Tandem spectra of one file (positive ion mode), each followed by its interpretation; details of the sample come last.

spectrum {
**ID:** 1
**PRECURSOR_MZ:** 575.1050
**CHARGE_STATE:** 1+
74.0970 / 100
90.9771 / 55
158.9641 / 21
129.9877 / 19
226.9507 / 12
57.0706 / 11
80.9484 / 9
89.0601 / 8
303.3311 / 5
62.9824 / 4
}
Small ions: 89.0601 C4H9O2+, 74.0970 C4H12N+. Eluted at 10.3 min.

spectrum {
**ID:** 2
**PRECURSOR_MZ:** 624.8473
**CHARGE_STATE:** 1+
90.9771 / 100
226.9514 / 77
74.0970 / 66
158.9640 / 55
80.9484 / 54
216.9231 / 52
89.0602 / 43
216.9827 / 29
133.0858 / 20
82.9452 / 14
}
Likely inorganic or metal-containing ion. Eluted at 10.3 min.

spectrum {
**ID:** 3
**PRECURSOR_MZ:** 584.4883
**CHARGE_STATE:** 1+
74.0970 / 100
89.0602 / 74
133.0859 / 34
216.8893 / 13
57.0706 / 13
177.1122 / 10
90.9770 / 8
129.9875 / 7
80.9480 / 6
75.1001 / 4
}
Ion formula probably C34H66NO6+. This spectrum alone may not be enough to confirm it. Eluted at 10.3 min.
Fragment ions: m/z 57.0706 C4H9+

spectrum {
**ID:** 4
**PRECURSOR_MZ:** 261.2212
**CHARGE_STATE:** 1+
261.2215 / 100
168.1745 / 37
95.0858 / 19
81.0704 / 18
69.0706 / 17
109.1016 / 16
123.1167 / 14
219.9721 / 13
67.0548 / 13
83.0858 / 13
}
Composition C18H29O+; not identified further. Eluted at 10.0 min.
Fragment ions: m/z 67.0548 C5H7+ | m/z 69.0706 C5H9+ | m/z 81.0704 C6H9+ | m/z 83.0858 C6H11+ | m/z 95.0858 C7H11+ | m/z 109.1016 C8H13+ | m/z 123.1167 C9H15+ | m/z 261.2215 C18H29O+ (precursor)

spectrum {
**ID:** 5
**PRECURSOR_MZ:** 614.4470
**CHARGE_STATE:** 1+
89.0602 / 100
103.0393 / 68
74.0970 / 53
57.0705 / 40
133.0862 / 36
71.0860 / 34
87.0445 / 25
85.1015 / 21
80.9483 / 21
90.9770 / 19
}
Ion formula probably C30H64NO11+. This spectrum alone may not be enough to confirm it. Eluted at 9.6 min.
Fragment ions: m/z 57.0705 C4H9+ | m/z 71.0860 C5H11+ | m/z 85.1015 C6H13+ | m/z 87.0445 C4H7O2+ | m/z 89.0602 C4H9O2+ | m/z 103.0393 C4H7O3+ | m/z 133.0862 C6H13O3+

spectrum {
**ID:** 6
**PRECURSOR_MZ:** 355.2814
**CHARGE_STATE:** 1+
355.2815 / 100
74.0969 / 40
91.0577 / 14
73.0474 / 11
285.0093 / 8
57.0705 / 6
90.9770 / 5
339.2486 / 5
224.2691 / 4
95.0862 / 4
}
Composition C19H40NaO4+; not identified further. This ion alone may not settle the call. Eluted at 9.5 min.

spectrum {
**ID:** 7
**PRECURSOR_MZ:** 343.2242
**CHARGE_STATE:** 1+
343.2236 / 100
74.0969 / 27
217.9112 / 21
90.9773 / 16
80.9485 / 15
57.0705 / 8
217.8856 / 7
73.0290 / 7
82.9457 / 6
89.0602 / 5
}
Composition C20H32NaO3+; not identified further. This ion alone may not settle the call. Eluted at 10.1 min.

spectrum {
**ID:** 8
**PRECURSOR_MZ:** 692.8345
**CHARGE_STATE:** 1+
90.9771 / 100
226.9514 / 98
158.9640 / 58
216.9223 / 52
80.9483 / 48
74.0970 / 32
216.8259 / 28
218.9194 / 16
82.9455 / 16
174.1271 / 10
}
Likely inorganic or metal-containing ion. Eluted at 10.3 min.

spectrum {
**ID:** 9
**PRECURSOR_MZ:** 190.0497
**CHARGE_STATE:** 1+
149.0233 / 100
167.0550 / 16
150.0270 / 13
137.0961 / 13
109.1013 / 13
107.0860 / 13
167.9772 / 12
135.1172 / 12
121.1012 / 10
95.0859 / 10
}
Ion formula probably C10H8NO3+. Some main peaks are unassigned, so the spectrum may be mixed. Eluted at 9.5 min.

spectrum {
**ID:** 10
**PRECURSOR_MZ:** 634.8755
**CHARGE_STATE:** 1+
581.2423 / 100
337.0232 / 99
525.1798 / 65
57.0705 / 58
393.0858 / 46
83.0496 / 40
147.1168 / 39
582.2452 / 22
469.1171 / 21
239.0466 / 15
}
Likely inorganic or metal-containing ion. This scan alone may not settle the call. Eluted at 10.2 min.

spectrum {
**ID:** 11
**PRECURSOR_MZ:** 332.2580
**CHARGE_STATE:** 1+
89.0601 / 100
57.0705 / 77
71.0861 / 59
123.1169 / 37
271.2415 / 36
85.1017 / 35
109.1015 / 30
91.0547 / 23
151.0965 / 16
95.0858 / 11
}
C21H34NO2+; most likely C21H30O2 as [M+NH4]+. No structure assigned. Eluted at 9.8 min.
Fragment ions: m/z 57.0705 C4H9+ | m/z 71.0861 C5H11+ | m/z 85.1017 C6H13+ | m/z 91.0547 C7H7+ | m/z 95.0858 C7H11+ | m/z 109.1015 C8H13+ | m/z 123.1169 C9H15+

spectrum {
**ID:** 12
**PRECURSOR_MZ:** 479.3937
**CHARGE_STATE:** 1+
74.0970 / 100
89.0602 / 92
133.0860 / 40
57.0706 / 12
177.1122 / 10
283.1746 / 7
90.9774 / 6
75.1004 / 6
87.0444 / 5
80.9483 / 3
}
C26H55O7+; most likely C26H54O7 as [M+H]+. No structure assigned. Eluted at 10.1 min.
Possible structures for C26H54O7 [M+H]+ (probability): 0.40 3,6,9,12,15,18-Hexaoxadotriacontan-1-ol, CCCCCCCCCCCCCCOCCOCCOCCOCCOCCOCCO | 0.60 other
Fragment ions: m/z 57.0706 C4H9+ | m/z 87.0444 C4H7O2+

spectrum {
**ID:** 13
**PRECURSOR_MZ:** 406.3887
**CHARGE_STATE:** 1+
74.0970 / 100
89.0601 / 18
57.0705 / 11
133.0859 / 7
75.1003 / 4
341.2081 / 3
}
Ion formula probably C23H52NO4+. Eluted at 9.6 min.
Fragment ions: m/z 57.0705 C4H9+

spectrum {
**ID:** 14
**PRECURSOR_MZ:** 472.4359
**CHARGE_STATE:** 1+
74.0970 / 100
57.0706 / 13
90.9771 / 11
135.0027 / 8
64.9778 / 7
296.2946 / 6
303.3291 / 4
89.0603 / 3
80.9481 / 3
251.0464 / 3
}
Ion formula probably C28H58NO4+. Likely class: Glycerolipids. Eluted at 10.4 min.
Fragment ions: m/z 57.0706 C4H9+ | m/z 74.0970 C4H12N+

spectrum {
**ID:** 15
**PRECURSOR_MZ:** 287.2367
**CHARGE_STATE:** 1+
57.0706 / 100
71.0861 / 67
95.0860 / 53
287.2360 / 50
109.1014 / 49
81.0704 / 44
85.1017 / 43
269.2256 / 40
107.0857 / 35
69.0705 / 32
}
Small ions: 109.1014 C8H13+, 107.0857 C8H11+, 95.0860 C7H11+, 85.1017 C6H13+, 81.0704 C6H9+, 71.0861 C5H11+, 69.0705 C5H9+. Eluted at 9.7 min.

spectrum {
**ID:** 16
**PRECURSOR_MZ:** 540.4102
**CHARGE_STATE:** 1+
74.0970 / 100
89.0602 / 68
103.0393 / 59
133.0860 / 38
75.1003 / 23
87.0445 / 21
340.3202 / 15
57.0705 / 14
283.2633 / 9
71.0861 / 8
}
Ion formula probably C27H58NO9+. Eluted at 9.8 min.
Fragment ions: m/z 57.0705 C4H9+ | m/z 71.0861 C5H11+ | m/z 87.0445 C4H7O2+ | m/z 89.0602 C4H9O2+ | m/z 103.0393 C4H7O3+ | m/z 133.0860 C6H13O3+ | m/z 283.2633 C18H35O2+

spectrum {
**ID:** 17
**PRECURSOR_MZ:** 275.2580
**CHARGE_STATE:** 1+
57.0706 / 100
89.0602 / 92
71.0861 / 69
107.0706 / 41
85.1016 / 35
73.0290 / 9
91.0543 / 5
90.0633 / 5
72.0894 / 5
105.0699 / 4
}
Likely 2-(2-dodecoxyethoxy)ethanol, CCCCCCCCCCCCOCCOCCO or a close isomer (C16H34O3, [M+H]+). Eluted at 9.7 min.
Possible structures for C16H34O3 [M+H]+ (probability): 0.76 2-(2-dodecoxyethoxy)ethanol, CCCCCCCCCCCCOCCOCCO | 0.24 other
Fragment ions: m/z 57.0706 C4H9+ | m/z 71.0861 C5H11+ | m/z 73.0290 C3H5O2+ | m/z 85.1016 C6H13+ | m/z 107.0706 C4H11O3+

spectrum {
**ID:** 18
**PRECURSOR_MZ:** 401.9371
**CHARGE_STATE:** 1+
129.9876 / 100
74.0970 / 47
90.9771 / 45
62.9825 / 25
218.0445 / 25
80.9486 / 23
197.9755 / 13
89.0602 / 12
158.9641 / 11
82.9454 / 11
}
Likely inorganic or metal-containing ion. Eluted at 10.4 min.

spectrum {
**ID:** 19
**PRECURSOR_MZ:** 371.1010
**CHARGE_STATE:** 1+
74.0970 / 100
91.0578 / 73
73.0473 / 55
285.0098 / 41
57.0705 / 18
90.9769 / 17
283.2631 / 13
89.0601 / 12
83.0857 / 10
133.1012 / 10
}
Small ions: 133.1012 C10H13+, 89.0601 C4H9O2+, 83.0857 C6H11+, 74.0970 C4H12N+, 57.0705 C4H9+. Eluted at 9.9 min.

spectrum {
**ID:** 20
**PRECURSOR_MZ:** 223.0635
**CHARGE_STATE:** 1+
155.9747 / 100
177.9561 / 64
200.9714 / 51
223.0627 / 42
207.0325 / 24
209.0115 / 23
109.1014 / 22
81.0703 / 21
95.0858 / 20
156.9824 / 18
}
Small ions: 95.0858 C7H11+, 81.0703 C6H9+. Eluted at 9.9 min.

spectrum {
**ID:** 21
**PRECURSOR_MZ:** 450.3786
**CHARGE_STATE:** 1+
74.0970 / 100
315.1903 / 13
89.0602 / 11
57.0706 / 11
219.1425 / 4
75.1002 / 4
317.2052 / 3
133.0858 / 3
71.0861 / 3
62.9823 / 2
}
Ion formula probably C24H52NO6+. Eluted at 9.7 min.
Fragment ions: m/z 57.0706 C4H9+ | m/z 74.0970 C4H12N+

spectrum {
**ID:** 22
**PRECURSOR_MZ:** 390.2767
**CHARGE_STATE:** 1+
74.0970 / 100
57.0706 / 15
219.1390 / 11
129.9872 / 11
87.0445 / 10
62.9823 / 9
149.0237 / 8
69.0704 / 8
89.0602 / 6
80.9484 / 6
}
Ion formula probably C22H41KNO2+. This ion alone may not settle the call. Eluted at 10.0 min.
Fragment ions: m/z 57.0706 C4H9+ | m/z 69.0704 C5H9+ | m/z 74.0970 C4H12N+ | m/z 87.0445 C4H7O2+

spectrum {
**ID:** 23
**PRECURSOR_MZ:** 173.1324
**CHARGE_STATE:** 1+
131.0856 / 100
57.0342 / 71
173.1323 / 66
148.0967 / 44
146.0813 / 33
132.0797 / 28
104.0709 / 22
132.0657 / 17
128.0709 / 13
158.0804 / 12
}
Composition C13H17+; not identified further. This scan alone may not settle the call. Some main peaks are unassigned, so the spectrum may be mixed. Eluted at 9.9 min.

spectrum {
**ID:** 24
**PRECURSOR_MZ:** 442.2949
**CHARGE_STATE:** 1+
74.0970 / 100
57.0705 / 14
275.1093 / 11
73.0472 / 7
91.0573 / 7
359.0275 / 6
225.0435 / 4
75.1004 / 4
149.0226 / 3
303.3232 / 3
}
Small ions: 74.0970 C4H12N+, 57.0705 C4H9+. Ranked ion formulas (unconfirmed): C27H40NO4+ 0.35. Eluted at 9.6 min.

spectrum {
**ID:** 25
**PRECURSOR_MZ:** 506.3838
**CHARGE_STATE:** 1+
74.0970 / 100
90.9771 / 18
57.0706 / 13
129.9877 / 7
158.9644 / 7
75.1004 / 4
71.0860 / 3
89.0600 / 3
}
Ion formula probably C30H52NO5+. Eluted at 10.3 min.
Fragment ions: m/z 57.0706 C4H9+ | m/z 74.0970 C4H12N+

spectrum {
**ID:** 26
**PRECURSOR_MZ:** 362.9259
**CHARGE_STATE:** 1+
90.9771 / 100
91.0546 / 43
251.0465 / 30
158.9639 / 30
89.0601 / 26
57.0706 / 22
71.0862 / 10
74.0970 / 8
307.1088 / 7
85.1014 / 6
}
Small ions: 91.0546 C7H7+, 89.0601 C4H9O2+, 85.1014 C6H13+, 74.0970 C4H12N+, 71.0862 C5H11+. Often a marker: 91.0546 (benzyl or tropylium), 89.0601 (polyethylene glycol unit); isomers are possible. Eluted at 10.1 min.

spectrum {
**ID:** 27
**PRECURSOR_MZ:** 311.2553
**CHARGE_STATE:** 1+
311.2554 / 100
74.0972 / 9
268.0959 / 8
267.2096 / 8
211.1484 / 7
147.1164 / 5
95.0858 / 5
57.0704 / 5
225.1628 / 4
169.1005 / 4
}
Composition C17H36NaO3+; not identified further. This ion alone may not settle the call. Eluted at 9.7 min.

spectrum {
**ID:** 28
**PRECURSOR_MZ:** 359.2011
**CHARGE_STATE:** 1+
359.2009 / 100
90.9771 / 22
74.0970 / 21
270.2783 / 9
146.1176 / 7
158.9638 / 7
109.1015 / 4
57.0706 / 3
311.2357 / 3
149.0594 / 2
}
Small ions: 146.1176 C7H16NO2+, 109.1015 C8H13+, 74.0970 C4H12N+. Eluted at 9.7 min.

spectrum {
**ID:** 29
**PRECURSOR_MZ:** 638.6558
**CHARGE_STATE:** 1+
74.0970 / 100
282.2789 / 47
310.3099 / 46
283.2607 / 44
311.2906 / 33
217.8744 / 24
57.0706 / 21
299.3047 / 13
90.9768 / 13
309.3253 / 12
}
Small ions: 74.0970 C4H12N+. Eluted at 10.4 min.

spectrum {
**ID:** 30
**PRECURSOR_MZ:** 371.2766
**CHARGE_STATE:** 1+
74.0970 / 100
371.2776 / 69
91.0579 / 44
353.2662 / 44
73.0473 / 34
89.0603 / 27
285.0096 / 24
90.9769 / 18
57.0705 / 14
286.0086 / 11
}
Neutral losses: H2O to 353.2662. Small ions: 89.0603 C4H9O2+, 74.0970 C4H12N+, 57.0705 C4H9+. Often a marker: 89.0603 (polyethylene glycol unit); isomers are possible. Eluted at 9.5 min.

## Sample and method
Source given for the study: environmental samples
Instrument: Q Exactive HF
Preparation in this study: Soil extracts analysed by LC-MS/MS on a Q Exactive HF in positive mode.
Setting: forest
Material: forest soil
Method: positive mode LC-MS/MS, Q Exactive HF
Study: Tuebingen Forest Soil Meta-Metabolome
Keywords: Soil, Meta-Metabolome
